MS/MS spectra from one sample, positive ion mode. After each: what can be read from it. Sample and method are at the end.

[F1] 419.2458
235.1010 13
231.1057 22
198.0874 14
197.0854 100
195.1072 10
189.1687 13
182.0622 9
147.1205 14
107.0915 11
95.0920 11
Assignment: Ion formula probably C24H35O6+. This scan alone may not settle the call. Much of the strong signal is not assigned to this ion. tR 418 s.

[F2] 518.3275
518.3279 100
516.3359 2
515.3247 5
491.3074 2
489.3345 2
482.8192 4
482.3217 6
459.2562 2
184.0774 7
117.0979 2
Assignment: Ion formula probably C26H49NO7P+. This scan alone may not settle the call. tR 425 s.

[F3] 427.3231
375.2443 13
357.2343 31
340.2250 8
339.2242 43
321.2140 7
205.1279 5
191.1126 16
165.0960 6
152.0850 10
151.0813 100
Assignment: Likely formula C28H42O3 ([M+H]+, ion C28H43O3+). Much of the strong signal is not assigned to this ion. tR 433 s.

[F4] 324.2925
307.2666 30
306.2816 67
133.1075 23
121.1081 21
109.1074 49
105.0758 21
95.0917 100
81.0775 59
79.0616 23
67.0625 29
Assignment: Ion formula probably C20H38NO2+. This scan alone may not settle the call. Much of the strong signal is not assigned to this ion. tR 436 s.

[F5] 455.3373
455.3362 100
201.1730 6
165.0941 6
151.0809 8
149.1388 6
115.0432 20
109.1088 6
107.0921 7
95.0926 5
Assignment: Ion formula probably C24H48NaO6+. This scan alone may not settle the call. tR 440 s.

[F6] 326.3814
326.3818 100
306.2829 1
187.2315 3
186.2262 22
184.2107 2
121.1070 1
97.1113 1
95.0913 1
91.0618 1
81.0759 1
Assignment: Ion formula probably C22H48N+. tR 444 s.

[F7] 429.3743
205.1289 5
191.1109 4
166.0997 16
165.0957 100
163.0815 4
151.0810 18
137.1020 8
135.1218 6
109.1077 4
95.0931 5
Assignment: Ion formula probably C29H49O2+. This scan alone may not settle the call. Much of the strong signal is not assigned to this ion. tR 447 s.

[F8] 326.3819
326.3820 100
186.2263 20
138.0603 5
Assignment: Ion formula C22H48N+; adduct and structure open. This scan alone may not settle the call. tR 456 s.

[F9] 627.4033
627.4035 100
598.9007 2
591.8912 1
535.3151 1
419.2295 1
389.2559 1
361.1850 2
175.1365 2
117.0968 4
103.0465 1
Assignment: Formula: undetermined. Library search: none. tR 465 s.

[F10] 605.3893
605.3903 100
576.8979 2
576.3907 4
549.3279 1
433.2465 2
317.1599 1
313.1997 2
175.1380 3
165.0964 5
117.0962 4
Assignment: Neutral losses: C4H8 to 549.3279. Formula: undetermined. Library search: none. tR 466 s.

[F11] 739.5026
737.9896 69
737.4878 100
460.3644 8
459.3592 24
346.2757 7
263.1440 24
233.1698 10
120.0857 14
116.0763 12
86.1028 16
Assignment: Ion formula C42H67N4O7+; adduct and structure open. This scan alone may not settle the call. tR 473 s.

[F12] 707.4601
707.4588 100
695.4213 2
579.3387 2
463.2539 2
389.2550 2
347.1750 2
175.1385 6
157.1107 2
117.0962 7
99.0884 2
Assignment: Ion formula probably C34H68NaO13+. This scan alone may not settle the call. tR 487 s.

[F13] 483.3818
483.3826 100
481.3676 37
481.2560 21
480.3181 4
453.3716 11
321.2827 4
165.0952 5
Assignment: Ion formula probably C30H52NaO3+. This scan alone may not settle the call. tR 489 s.

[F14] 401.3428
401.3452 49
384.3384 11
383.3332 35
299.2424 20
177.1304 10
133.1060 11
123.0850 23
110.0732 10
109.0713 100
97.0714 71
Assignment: Likely formula C27H44O2 ([M+H]+, ion C27H45O2+). Much of the strong signal is not assigned to this ion. tR 491 s.

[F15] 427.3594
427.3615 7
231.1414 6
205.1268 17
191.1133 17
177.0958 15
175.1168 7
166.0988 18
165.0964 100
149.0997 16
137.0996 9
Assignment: Ion formula C29H47O2+; adduct and structure open. This scan alone may not settle the call. Much of the strong signal is not assigned to this ion. tR 498 s.

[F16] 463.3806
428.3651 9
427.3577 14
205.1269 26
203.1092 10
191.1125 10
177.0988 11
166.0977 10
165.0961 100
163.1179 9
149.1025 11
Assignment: Ion formula probably C29H51O4+. Another ion of the same compound would help confirm this. Much of the strong signal is not assigned to this ion. tR 499 s.

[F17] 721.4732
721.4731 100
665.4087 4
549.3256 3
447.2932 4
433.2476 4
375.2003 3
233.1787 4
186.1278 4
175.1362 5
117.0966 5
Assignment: Neutral losses: C4H8 to 665.4087. Formula: undetermined. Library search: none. tR 513 s.

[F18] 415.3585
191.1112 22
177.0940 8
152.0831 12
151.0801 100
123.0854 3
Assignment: Formula candidates: C25H51O2S+, score 0.12. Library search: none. tR 520 s.

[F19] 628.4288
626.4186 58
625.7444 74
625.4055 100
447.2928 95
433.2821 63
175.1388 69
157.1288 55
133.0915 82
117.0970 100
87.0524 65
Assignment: Reads as siloxane background ion. This scan alone may not settle the call. tR 538 s.

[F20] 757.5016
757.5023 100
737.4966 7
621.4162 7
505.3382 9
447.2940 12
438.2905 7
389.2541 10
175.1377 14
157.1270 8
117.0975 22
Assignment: Neutral losses: HF to 737.4966. Formula: undetermined. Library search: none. tR 542 s.

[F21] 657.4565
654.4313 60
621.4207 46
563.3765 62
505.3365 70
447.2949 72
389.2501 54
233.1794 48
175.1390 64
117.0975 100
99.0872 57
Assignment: Ion formula probably C34H66NaO10+. The call may need more than this one scan. Much of the strong signal is not assigned to this ion. tR 574 s.

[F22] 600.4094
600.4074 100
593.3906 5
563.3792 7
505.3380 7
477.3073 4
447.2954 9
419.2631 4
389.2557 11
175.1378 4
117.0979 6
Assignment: Formula: undetermined. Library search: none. tR 584 s.

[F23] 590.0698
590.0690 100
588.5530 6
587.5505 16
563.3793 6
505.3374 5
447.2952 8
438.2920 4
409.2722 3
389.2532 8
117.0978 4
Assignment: Reads as inorganic or metal-containing ion. This scan alone may not settle the call. tR 604 s.

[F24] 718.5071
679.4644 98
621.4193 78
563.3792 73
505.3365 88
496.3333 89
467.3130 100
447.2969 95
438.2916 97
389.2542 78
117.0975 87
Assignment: Formula candidates: C38H73NO9P+, score 0.09. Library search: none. tR 701 s.

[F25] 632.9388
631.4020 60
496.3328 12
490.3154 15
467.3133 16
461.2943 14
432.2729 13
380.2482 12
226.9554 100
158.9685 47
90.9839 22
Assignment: Reads as inorganic or metal-containing ion. This scan alone may not settle the call. tR 714 s.

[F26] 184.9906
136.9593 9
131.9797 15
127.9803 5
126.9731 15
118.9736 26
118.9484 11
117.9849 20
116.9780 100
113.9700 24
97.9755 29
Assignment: Reads as inorganic or metal-containing ion. tR 745 s.

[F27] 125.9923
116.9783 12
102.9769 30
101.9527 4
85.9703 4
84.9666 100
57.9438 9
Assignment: Reads as inorganic or metal-containing ion. tR 747 s.

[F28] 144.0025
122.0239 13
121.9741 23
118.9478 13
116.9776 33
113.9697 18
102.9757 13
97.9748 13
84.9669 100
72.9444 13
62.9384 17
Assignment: Reads as inorganic or metal-containing ion. tR 747 s.

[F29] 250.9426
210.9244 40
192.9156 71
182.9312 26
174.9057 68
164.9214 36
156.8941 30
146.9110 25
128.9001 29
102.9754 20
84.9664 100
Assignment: Reads as inorganic or metal-containing ion. tR 748 s.

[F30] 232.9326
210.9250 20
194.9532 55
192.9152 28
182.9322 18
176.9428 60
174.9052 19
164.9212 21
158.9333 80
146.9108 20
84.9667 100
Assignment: Reads as inorganic or metal-containing ion. tR 748 s.

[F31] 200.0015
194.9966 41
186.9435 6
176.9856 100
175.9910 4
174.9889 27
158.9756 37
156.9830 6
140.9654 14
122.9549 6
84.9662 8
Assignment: Reads as inorganic or metal-containing ion. tR 751 s.

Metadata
Organism: Mus musculus
MS platform: impact
Preparation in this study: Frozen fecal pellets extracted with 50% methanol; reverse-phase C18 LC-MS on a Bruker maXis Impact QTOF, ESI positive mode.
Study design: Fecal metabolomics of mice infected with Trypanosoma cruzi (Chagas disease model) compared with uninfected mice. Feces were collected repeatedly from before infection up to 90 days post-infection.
Run details: time: day 14 post-infection; method: LC-MS C18 positive ESI, maXis Impact; health: Chagas disease (infected); material: feces; latitude and longitude as deposited: 32.84 N, 117.26 W; treatment: Trypanosoma cruzi infection (CL+Luc); infection phase: post; extract: 50% methanol
